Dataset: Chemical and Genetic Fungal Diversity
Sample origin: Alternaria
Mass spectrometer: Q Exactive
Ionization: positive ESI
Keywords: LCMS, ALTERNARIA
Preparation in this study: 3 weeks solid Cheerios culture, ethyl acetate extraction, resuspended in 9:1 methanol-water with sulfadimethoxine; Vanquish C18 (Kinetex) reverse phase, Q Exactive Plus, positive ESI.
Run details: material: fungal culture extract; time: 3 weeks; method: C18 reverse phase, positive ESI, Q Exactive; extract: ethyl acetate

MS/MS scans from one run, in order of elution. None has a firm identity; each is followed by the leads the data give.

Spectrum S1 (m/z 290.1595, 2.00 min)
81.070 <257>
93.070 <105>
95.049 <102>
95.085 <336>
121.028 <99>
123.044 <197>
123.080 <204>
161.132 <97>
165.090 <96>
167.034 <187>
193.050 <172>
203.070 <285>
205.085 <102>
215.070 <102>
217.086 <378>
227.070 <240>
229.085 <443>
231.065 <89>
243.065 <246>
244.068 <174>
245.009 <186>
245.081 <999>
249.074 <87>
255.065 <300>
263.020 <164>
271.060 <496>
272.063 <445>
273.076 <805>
Composition C13H24NO6+; not identified further. A better scan would help confirm this. Much of the strong signal is not assigned to this ion.

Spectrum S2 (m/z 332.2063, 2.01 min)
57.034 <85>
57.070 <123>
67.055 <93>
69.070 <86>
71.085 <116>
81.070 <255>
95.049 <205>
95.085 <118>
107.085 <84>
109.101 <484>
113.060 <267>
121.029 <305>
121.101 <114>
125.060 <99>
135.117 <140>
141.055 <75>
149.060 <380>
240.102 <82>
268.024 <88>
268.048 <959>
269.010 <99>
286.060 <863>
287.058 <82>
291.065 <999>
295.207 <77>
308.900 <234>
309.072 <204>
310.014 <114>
Ion formula probably C16H30NO6+. A better scan would help confirm this.

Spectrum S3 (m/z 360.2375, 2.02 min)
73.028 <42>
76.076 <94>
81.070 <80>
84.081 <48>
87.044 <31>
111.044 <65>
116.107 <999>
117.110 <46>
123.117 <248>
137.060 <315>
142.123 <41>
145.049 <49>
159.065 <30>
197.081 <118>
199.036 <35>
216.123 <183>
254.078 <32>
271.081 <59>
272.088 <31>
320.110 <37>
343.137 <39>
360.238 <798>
Ion formula probably C18H34NO6+. Confidence 0.59.
Annotated peaks: 73.028 C3H5O2+; 76.076 C3H10NO+; 81.070 C6H9+; 84.081 C5H10N+; 111.044 C6H7O2+; 116.107 C6H14NO+; 123.117 C9H15+; 137.060 C8H9O2+; 142.123 C8H16NO+; 145.049 C6H9O4+; 197.081 C10H13O4+; 216.123 C10H18NO4+; 360.238 C18H34NO6+ precursor

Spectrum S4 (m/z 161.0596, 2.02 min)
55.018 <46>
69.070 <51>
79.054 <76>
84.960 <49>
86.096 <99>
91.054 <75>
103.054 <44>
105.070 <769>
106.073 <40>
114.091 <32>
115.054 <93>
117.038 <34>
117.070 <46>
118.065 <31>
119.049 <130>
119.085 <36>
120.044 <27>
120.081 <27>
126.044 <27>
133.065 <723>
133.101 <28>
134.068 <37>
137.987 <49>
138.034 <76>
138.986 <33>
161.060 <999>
Mass differences fit CO to 133.065, C2H2O to 119.049, CH2O2 to 115.054. By mass alone: 117.070 C9H9+, 115.054 C9H7+, 105.070 C8H9+, 103.054 C8H7+, 91.054 C7H7+, 86.096 C5H12N+, 79.054 C6H7+, 55.018 C3H3O+. Formula: undetermined. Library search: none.

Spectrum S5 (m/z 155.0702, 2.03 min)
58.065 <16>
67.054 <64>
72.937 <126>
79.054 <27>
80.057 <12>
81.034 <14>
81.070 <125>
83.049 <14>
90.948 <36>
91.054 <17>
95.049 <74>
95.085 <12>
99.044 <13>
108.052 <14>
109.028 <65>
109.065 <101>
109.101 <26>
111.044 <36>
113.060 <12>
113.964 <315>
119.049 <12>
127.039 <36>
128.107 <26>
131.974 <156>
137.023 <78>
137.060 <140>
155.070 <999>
C8H11O3+; most likely C8H10O3 as [M+H]+. No structure assigned.

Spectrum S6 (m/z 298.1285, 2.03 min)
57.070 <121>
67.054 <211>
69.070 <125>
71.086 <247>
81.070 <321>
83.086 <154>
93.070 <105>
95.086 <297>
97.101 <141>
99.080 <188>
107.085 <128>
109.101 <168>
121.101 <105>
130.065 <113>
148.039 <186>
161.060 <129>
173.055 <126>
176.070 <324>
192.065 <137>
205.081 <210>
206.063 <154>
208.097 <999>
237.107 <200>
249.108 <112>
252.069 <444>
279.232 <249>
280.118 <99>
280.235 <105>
Ion formula probably C14H20NO6+. Confidence 0.77.
Annotated peaks: 57.070 C4H9+; 67.054 C5H7+; 69.070 C5H9+; 71.086 C5H11+; 81.070 C6H9+; 83.086 C6H11+; 93.070 C7H9+; 95.086 C7H11+; 97.101 C7H13+; 99.080 C6H11O+; 107.085 C8H11+; 109.101 C8H13+; 121.101 C9H13+; 130.065 C9H8N+; 148.039 C8H6NO2+; 161.060 C10H9O2+; 176.070 C10H10NO2+; 192.065 C10H10NO3+; 208.097 C11H14NO3+ loss of C3H6O3; 280.118 C14H18NO5+ loss of H2O

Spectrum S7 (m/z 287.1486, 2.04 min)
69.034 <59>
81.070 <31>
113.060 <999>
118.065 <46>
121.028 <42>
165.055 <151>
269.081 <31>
Tentatively C=C(C)C(=O)OCCOCCOCCOC(=O)C(=C)C (C14H22O6, [M+H]+). Likely class: Carboxylic acids and derivatives. Confidence 0.67.
Annotated peaks: 69.034 C4H5O+; 113.060 C6H9O2+; 121.028 C7H5O2+
Candidates for C14H22O6 [M+H]+, with the chance of each: C=C(C)C(=O)OCCOCCOCCOC(=O)C(=C)C, p=67%; none of these, p=33%

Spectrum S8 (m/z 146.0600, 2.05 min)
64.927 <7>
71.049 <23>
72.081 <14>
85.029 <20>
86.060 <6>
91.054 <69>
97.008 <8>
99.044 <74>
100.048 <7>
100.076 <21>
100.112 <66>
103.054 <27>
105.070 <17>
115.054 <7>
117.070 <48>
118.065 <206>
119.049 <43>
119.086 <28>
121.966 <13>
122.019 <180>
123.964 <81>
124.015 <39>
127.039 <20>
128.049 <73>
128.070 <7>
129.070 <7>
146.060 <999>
Ion formula probably C9H8NO+.

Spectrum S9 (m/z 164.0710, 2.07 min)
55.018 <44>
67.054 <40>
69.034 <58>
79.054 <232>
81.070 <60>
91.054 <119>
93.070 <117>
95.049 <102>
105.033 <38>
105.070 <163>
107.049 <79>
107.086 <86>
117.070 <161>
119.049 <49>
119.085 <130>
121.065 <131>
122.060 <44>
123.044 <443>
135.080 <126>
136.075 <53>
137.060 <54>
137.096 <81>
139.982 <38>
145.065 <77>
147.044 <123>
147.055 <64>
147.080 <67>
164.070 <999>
Ion formula probably C9H10NO2+. Confidence 0.78.
Annotated peaks: 55.018 C3H3O+; 67.054 C5H7+ loss of C4H3NO2; 69.034 C4H5O+ loss of C5H5NO; 79.054 C6H7+ loss of C3H3NO2; 81.070 C6H9+ loss of C3HNO2; 91.054 C7H7+ loss of C2H3NO2; 93.070 C7H9+ loss of C2HNO2; 95.049 C6H7O+ loss of C3H3NO; 105.033 C7H5O+ loss of C2H5NO; 105.070 C8H9+ loss of CHNO2; 107.049 C7H7O+ loss of C2H3NO; 119.049 C8H7O+ loss of CH3NO; 121.065 C8H9O+ loss of HNCO; 122.060 C7H8NO+ loss of C2H2O; 123.044 C7H7O2+ loss of C2H3N; 136.075 C8H10NO+ loss of CO; 137.060 C8H9O2+ loss of HCN; 147.044 C9H7O2+ loss of NH3; 164.070 C9H10NO2+ precursor

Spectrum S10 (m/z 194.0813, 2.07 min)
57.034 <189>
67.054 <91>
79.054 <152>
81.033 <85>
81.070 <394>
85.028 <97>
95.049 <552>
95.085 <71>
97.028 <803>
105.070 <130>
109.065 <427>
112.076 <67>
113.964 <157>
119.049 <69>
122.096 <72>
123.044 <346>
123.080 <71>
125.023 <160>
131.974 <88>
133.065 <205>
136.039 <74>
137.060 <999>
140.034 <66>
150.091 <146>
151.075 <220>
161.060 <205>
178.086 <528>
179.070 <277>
Ion formula probably C10H12NO3+. A better scan would help confirm this. Confidence 0.88.
Annotated peaks: 57.034 C3H5O+; 67.054 C5H7+; 79.054 C6H7+; 81.033 C5H5O+; 81.070 C6H9+; 85.028 C4H5O2+; 95.049 C6H7O+ loss of C4H5NO2; 95.085 C7H11+ loss of C3HNO3; 97.028 C5H5O2+ loss of C5H7NO; 105.070 C8H9+ loss of C2H3NO3; 109.065 C7H9O+ loss of C3H3NO2; 112.076 C6H10NO+ loss of C4H2O2; 119.049 C8H7O+ loss of C2H5NO2; 122.096 C8H12N+ loss of C2O3; 123.044 C7H7O2+ loss of C3H5NO; 123.080 C8H11O+ loss of C2HNO2; 125.023 C6H5O3+ loss of C4H7N; 133.065 C9H9O+ loss of CH3NO2; 136.039 C7H6NO2+ loss of C3H6O; 137.060 C8H9O2+ loss of C2H3NO; 140.034 C6H6NO3+ loss of C4H6; 150.091 C9H12NO+ loss of CO2; 151.075 C9H11O2+ loss of HNCO

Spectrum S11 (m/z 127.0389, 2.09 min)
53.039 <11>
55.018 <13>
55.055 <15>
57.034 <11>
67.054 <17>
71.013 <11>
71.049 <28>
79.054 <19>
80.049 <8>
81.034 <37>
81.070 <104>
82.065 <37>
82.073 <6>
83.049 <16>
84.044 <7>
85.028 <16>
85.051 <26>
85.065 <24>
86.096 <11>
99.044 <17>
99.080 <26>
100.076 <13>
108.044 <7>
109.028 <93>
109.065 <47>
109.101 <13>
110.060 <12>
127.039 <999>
Mass differences fit H2O to 109.028, CO to 99.044, CO2 to 83.049, CH2O2 to 81.034. By mass alone: 109.028 C6H5O2+, 99.044 C5H7O2+, 85.028 C4H5O2+, 83.049 C5H7O+, 81.034 C5H5O+, 79.054 C6H7+, 71.049 C4H7O+, 71.013 C3H3O2+, 67.054 C5H7+, 57.034 C3H5O+, 55.055 C4H7+, 55.018 C3H3O+, 53.039 C4H5+. Formula: undetermined. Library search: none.

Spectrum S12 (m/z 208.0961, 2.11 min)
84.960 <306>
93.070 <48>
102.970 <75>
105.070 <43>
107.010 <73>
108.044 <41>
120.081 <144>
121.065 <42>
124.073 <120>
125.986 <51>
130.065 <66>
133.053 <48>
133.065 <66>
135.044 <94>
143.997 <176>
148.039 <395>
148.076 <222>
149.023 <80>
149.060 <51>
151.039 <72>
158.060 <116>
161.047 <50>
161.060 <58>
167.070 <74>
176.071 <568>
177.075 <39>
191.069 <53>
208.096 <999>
Ion formula probably C11H14NO3+. Confidence 0.78.
Annotated peaks: 93.070 C7H9+; 105.070 C8H9+; 108.044 C6H6NO+; 120.081 C8H10N+ loss of C3H4O3; 121.065 C8H9O+ loss of C3H5NO2; 130.065 C9H8N+ loss of C2H6O3; 133.065 C9H9O+ loss of C2H5NO2; 135.044 C8H7O2+ loss of C3H7NO; 148.039 C8H6NO2+ loss of C3H8O; 148.076 C9H10NO+ loss of C2H4O2; 149.023 C8H5O3+ loss of C3H9N; 149.060 C9H9O2+ loss of C2H5NO; 151.039 C8H7O3+ loss of C3H7N; 158.060 C10H8NO+ loss of CH6O2; 161.060 C10H9O2+ loss of CH5NO; 167.070 C9H11O3+ loss of C2H3N; 176.071 C10H10NO2+ loss of CH4O; 191.069 C11H11O3+ loss of NH3; 208.096 C11H14NO3+ precursor

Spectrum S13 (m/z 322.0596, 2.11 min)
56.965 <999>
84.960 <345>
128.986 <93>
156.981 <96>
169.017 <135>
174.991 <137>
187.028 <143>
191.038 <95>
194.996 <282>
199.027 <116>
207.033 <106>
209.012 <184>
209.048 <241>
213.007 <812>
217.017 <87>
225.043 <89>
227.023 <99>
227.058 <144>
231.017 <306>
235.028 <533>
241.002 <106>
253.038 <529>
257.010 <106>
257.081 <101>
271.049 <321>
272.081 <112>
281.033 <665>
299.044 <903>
Reads as calcium adduct ion (CaC13H16NO6+). Confidence 0.72.

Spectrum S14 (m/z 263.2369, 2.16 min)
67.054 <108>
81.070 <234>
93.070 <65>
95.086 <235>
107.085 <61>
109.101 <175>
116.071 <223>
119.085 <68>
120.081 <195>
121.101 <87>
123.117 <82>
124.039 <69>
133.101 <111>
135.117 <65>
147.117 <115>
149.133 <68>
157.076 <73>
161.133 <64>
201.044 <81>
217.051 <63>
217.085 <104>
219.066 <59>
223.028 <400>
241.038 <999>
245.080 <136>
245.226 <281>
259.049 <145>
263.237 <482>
Mass differences fit H2O to 245.226. By mass alone: 161.133 C12H17+, 149.133 C11H17+, 147.117 C11H15+, 135.117 C10H15+, 133.101 C10H13+, 123.117 C9H15+, 121.101 C9H13+, 119.085 C9H11+, 109.101 C8H13+, 107.085 C8H11+, 95.086 C7H11+, 93.070 C7H9+, 81.070 C6H9+, 67.054 C5H7+. Formula: undetermined. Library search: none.

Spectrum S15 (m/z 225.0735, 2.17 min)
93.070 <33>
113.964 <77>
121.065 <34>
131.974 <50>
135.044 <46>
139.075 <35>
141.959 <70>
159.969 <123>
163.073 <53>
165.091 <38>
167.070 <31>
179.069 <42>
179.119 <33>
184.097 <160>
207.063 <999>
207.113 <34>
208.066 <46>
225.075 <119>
C9H14NaO5+; most likely C9H14O5 as [M+Na]+. No structure assigned. Confidence 0.86.
Annotated peaks: 135.044 C8H7O2+ loss of CH7NaO3; 163.073 C8H12NaO2+ loss of CH2O3; 207.063 C9H12NaO4+ loss of H2O; 225.075 C9H14NaO5+ precursor

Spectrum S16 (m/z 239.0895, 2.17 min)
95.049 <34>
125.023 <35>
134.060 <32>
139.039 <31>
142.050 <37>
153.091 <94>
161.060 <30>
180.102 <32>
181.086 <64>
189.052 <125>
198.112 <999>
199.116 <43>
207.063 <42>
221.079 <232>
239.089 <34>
Ion formula probably C10H16NaO5+. This ion alone may not settle the call. Much of the strong signal is not assigned to this ion.

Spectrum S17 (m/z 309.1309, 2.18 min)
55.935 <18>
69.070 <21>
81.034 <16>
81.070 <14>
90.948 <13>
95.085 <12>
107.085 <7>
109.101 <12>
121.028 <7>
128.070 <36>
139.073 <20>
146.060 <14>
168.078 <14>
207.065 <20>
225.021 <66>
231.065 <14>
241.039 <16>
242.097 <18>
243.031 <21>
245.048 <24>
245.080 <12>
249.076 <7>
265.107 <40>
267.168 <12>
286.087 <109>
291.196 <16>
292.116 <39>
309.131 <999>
Composition C14H22NaO6+; not identified further. A better scan would help confirm this.

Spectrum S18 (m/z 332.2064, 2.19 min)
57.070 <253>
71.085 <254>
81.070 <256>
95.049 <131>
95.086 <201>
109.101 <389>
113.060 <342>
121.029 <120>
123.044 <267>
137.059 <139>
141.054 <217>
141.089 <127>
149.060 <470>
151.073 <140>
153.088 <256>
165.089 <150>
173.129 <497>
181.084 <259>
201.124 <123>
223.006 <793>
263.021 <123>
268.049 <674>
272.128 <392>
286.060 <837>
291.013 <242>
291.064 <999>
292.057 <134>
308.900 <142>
Ion formula probably C16H30NO6+. A better scan would help confirm this.

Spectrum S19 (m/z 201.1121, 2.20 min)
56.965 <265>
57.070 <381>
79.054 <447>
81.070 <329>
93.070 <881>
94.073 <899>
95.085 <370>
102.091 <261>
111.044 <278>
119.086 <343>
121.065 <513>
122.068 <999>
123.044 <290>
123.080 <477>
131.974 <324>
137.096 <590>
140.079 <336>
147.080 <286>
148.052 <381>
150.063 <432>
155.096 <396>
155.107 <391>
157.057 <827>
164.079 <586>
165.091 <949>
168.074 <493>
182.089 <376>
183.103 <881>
C10H17O4+; most likely C10H16O4 as [M+H]+. No structure assigned.
